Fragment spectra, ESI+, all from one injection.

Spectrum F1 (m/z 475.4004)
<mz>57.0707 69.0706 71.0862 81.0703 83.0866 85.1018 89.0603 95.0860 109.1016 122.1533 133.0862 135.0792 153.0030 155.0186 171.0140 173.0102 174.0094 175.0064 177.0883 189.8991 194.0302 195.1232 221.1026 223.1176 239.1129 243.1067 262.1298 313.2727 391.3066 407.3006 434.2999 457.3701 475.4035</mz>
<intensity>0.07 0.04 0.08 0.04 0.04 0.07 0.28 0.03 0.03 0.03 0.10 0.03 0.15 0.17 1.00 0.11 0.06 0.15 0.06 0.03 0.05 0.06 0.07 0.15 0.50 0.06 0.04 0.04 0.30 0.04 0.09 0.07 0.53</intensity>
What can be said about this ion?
By mass alone: 133.0862 C6H13O3+, 89.0603 C4H9O2+, 85.1018 C6H13+, 71.0862 C5H11+. Possible markers: 89.0603 (polyethylene glycol unit). No confident formula. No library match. Eluted at 472 s.

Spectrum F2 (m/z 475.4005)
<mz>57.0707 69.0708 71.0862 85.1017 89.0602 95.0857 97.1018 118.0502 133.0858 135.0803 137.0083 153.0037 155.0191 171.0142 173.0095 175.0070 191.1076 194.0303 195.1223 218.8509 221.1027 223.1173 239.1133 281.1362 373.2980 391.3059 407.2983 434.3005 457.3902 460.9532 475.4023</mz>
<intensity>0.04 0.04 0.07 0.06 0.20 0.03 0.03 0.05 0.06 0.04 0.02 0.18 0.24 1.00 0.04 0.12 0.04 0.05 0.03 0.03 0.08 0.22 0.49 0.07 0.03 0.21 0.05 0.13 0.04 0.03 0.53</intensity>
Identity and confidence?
By mass alone: 118.0502 C4H8NO3+, 89.0602 C4H9O2+, 85.1017 C6H13+. Possible markers: 89.0602 (polyethylene glycol unit). No confident formula. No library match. Eluted at 461 s.

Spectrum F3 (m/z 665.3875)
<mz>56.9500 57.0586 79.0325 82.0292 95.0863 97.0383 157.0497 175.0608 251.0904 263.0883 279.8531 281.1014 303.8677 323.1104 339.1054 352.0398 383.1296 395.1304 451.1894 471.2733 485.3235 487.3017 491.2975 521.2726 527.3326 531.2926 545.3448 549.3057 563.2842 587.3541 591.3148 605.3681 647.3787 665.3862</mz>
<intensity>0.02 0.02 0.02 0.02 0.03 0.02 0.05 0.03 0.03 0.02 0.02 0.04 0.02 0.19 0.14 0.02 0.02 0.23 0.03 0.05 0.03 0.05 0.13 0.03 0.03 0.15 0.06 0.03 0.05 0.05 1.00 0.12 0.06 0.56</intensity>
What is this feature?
Mass differences fit C2H4O2 to 605.3681. No confident formula. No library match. Eluted at 460 s.

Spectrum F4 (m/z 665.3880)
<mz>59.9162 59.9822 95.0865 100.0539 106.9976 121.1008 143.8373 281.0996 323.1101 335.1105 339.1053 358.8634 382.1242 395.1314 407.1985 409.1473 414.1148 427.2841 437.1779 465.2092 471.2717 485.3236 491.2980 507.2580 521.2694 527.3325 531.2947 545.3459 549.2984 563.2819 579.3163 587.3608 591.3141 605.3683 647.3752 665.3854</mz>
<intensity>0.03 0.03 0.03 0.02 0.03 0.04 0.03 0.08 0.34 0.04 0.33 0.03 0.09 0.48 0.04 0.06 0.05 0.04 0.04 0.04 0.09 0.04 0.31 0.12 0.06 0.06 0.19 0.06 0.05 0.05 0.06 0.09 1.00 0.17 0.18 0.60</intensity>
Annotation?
Mass differences fit C2H4O2 to 605.3683. No confident formula. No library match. Eluted at 459 s.

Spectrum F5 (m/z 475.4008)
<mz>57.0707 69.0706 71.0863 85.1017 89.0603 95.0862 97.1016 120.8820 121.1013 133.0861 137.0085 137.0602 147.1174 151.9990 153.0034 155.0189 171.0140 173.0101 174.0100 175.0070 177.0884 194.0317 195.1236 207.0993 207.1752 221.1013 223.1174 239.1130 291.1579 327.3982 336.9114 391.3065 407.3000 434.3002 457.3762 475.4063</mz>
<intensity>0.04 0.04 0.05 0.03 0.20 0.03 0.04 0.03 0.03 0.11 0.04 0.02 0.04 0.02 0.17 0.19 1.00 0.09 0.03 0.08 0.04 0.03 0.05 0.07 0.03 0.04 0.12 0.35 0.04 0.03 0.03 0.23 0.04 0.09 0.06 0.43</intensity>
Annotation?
By mass alone: 133.0861 C6H13O3+, 89.0603 C4H9O2+. Possible markers: 89.0603 (polyethylene glycol unit). No confident formula. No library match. Eluted at 468 s.

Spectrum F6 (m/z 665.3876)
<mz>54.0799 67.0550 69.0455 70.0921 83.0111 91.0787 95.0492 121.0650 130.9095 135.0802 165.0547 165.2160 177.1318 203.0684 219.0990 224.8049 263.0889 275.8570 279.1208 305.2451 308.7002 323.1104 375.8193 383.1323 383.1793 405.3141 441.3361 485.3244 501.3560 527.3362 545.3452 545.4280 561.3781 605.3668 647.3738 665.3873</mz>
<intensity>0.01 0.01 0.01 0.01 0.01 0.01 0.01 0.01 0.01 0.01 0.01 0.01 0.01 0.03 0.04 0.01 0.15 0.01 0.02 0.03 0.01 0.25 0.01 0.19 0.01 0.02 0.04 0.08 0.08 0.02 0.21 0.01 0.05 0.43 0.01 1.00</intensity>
<ann>"" "" "" "" "" "" "" "" "" "" "" "" "" "C10H12NaO3+" "C11H16NaO3+" "" "C12H16NaO5+" "" "C13H20NaO5+" "" "" "C14H20NaO7+" "" "C16H24NaO9+" "" "" "C27H46NaO3+" "C28H46NaO5+ (loss of C6H12O6)" "C29H50NaO5+ (loss of C5H8O6)" "C30H48NaO6+ (loss of C4H10O5)" "C30H50NaO7+ (loss of C4H8O4)" "" "C31H54NaO7+ (loss of C3H4O4)" "C32H54NaO9+ (loss of C2H4O2)" "" "C34H58NaO11+ (precursor)"</ann>
What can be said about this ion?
Best ion formula, uncertain: C34H58NaO11+. (p = 0.51). Eluted at 463 s.

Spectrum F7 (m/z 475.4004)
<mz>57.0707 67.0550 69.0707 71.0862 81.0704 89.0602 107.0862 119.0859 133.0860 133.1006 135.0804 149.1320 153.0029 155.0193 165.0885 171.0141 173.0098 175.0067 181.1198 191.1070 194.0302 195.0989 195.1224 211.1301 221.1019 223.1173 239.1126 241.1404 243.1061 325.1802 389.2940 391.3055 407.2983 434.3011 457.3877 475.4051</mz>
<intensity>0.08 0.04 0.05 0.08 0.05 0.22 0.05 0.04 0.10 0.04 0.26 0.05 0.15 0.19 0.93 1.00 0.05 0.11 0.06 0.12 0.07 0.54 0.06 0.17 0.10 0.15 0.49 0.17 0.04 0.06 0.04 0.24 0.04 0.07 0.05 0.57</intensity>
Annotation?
By mass alone: 135.0804 C9H11O+, 133.0860 C6H13O3+, 89.0602 C4H9O2+. Possible markers: 89.0602 (polyethylene glycol unit). No confident formula. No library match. Eluted at 465 s.

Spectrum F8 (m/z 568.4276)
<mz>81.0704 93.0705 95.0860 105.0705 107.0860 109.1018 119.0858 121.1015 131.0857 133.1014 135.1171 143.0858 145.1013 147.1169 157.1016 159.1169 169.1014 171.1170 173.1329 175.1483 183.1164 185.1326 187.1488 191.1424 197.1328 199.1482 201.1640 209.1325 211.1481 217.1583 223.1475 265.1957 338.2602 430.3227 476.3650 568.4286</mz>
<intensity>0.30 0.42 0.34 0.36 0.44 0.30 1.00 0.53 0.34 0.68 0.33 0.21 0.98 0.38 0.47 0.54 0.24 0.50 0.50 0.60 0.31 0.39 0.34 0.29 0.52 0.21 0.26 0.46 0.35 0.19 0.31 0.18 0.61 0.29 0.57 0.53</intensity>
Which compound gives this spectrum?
By mass alone: 173.1329 C13H17+, 171.1170 C13H15+, 169.1014 C13H13+, 157.1016 C12H13+, 147.1169 C11H15+, 145.1013 C11H13+, 143.0858 C11H11+, 135.1171 C10H15+, 133.1014 C10H13+, 131.0857 C10H11+, 121.1015 C9H13+, 119.0858 C9H11+, 109.1018 C8H13+, 107.0860 C8H11+, 105.0705 C8H9+, 95.0860 C7H11+, 93.0705 C7H9+, 81.0704 C6H9+. No confident formula. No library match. Eluted at 473 s.

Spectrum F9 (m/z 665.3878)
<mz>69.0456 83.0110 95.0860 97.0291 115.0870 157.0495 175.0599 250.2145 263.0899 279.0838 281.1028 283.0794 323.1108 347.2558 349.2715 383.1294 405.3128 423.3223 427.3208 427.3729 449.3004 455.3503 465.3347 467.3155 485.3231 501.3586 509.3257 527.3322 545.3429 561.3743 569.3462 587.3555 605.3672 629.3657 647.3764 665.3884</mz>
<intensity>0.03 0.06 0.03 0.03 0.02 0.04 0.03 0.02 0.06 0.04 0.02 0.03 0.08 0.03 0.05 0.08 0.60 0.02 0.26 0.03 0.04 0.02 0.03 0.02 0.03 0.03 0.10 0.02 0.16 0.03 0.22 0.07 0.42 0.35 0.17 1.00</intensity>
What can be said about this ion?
Best ion formula, uncertain: C34H58NaO11+. Eluted at 471 s.

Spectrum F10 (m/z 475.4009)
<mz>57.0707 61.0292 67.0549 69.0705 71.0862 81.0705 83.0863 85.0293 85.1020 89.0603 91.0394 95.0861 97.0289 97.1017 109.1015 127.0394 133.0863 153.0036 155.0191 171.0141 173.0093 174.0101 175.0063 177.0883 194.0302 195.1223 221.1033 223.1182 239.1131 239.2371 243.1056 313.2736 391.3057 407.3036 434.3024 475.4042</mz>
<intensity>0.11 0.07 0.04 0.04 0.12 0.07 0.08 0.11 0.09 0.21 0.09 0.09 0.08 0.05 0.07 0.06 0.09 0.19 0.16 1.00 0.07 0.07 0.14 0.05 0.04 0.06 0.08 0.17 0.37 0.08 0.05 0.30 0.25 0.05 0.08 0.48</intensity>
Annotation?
By mass alone: 133.0863 C6H13O3+, 127.0394 C6H7O3+, 109.1015 C8H13+, 97.1017 C7H13+, 97.0289 C5H5O2+, 95.0861 C7H11+, 91.0394 C3H7O3+, 89.0603 C4H9O2+, 81.0705 C6H9+. Possible markers: 89.0603 (polyethylene glycol unit). No confident formula. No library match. Eluted at 471 s.

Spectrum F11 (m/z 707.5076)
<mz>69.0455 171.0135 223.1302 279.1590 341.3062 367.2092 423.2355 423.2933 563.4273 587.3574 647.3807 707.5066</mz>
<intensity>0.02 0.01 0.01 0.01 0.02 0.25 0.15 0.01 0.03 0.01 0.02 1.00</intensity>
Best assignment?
No confident formula. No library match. Eluted at 471 s.

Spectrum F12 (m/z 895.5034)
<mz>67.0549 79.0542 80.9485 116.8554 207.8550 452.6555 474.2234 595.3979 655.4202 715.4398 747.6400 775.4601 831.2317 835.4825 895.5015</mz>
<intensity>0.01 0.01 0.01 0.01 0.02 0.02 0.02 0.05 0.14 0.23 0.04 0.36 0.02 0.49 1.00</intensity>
<ann>"" "" "" "" "" "" "" "C35H56NaO6+" "C37H60NaO8+" "C39H64NaO10+ (loss of C6H12O6)" "" "" "" "C43H72NaO14+ (loss of C2H4O2)" "C45H76NaO16+ (precursor)"</ann>
What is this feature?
Best ion formula, uncertain: C45H76NaO16+. (p = 0.68). Eluted at 472 s.

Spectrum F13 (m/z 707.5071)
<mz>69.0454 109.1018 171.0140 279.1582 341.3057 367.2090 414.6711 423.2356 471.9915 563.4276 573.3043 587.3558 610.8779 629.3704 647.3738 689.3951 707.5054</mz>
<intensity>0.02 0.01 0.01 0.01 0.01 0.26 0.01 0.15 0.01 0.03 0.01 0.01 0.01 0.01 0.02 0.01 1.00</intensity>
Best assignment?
Ranked ion formulas (unconfirmed): C36H71N2O11+ 0.12. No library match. Eluted at 470 s.

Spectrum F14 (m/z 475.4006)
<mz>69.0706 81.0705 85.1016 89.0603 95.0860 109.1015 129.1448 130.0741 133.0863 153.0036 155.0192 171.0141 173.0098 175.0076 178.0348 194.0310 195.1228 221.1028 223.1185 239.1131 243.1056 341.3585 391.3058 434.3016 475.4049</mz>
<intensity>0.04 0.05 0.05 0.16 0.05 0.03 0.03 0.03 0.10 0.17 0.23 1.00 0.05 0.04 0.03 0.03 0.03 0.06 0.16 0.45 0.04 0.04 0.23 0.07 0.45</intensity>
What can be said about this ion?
By mass alone: 133.0863 C6H13O3+, 89.0603 C4H9O2+, 81.0705 C6H9+. Possible markers: 89.0603 (polyethylene glycol unit). No confident formula. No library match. Eluted at 460 s.

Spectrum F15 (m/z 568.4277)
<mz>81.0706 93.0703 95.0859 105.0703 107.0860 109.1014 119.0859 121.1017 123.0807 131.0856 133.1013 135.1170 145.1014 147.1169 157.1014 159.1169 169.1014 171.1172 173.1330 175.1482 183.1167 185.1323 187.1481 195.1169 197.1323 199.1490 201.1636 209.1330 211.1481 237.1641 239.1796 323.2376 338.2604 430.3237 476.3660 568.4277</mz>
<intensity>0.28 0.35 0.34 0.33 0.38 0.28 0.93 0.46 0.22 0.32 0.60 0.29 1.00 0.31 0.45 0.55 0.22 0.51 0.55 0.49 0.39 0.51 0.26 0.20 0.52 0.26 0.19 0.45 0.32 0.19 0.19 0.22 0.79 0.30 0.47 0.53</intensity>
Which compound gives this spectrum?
By mass alone: 173.1330 C13H17+, 171.1172 C13H15+, 169.1014 C13H13+, 159.1169 C12H15+, 157.1014 C12H13+, 147.1169 C11H15+, 145.1014 C11H13+, 135.1170 C10H15+, 133.1013 C10H13+, 131.0856 C10H11+, 123.0807 C8H11O+, 121.1017 C9H13+, 119.0859 C9H11+, 109.1014 C8H13+, 107.0860 C8H11+, 105.0703 C8H9+, 95.0859 C7H11+, 93.0703 C7H9+, 81.0706 C6H9+. No confident formula. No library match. Eluted at 470 s.

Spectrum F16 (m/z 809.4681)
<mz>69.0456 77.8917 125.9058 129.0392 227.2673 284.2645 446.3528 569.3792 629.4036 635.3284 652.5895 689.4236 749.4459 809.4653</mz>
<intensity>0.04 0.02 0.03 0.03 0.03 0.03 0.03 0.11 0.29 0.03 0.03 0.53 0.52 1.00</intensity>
<ann>"" "" "" "" "" "" "" "" "C35H58NaO8+ (loss of C6H12O6)" "" "" "" "C39H66NaO12+ (loss of C2H4O2)" "C41H70NaO14+ (precursor)"</ann>
Which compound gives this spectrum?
C41H70NaO14+; most likely C41H70O14 as [M+Na]+. No structure assigned. This scan alone may not settle the call. (p = 0.74). Eluted at 468 s.

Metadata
Source: Betula papyrifera
Acquired on: Orbitrap Fusion
Study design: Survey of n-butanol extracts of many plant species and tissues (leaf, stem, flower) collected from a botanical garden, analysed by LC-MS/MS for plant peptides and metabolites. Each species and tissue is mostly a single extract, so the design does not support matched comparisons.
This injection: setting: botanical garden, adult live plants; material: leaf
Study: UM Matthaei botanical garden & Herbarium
